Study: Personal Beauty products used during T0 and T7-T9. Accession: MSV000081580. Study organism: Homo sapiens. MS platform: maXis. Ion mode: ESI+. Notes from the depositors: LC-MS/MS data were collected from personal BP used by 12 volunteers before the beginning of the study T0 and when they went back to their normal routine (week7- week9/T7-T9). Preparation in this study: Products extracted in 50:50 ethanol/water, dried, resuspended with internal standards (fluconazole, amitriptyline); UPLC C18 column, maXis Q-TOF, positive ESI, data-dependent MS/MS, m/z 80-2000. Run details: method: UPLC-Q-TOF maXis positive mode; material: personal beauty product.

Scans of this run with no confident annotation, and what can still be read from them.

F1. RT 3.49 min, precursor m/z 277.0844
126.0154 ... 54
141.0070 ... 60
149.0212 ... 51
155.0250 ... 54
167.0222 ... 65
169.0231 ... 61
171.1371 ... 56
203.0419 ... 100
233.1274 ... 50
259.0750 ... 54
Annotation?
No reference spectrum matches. Formula: undetermined. Mass differences fit H2O to 259.0750.

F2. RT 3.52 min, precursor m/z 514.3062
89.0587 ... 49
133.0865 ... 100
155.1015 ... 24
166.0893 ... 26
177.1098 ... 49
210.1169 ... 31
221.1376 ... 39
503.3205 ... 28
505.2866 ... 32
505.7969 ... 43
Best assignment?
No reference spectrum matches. Formula: undetermined. Small ions: 89.0587 C4H9O2+. Often a marker: 89.0587 (polyethylene glycol unit); isomers are possible.

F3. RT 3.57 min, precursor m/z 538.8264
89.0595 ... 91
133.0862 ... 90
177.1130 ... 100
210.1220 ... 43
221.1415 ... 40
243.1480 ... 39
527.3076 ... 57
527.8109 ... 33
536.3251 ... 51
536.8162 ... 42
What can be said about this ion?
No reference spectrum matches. Formula: undetermined. Small ions: 89.0595 C4H9O2+. Often a marker: 89.0595 (polyethylene glycol unit); isomers are possible.

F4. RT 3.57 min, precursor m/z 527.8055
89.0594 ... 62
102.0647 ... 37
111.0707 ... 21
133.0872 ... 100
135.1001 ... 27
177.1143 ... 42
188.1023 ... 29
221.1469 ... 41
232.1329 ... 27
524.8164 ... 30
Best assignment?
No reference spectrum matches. Formula: undetermined. Small ions: 135.1001 C6H15O3+, 102.0647 C3H8N3O+, 89.0594 C4H9O2+. Often a marker: 89.0594 (polyethylene glycol unit); isomers are possible.

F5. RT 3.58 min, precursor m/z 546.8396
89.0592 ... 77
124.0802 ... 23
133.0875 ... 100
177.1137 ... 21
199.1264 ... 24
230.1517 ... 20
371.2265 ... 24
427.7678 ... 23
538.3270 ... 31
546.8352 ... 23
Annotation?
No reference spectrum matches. Formula: undetermined. Small ions: 89.0592 C4H9O2+. Often a marker: 89.0592 (polyethylene glycol unit); isomers are possible.

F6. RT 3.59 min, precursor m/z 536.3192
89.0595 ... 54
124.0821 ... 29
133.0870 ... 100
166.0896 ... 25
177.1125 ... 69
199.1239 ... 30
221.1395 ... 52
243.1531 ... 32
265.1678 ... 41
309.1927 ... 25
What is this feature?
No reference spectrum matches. Formula: undetermined. Small ions: 89.0595 C4H9O2+. Often a marker: 89.0595 (polyethylene glycol unit); isomers are possible.

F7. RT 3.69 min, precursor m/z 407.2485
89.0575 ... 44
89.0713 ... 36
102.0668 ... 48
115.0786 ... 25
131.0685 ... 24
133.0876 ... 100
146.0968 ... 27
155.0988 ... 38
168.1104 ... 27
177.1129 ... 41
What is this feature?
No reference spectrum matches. Formula: undetermined. Small ions: 146.0968 C10H12N+, 89.0713 C3H9N2O+.

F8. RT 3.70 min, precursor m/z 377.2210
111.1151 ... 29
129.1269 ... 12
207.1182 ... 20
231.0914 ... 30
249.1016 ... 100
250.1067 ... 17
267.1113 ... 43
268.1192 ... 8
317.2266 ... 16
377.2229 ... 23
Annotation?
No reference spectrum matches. Formula candidates: C17H34N2O5P+ 0.12.
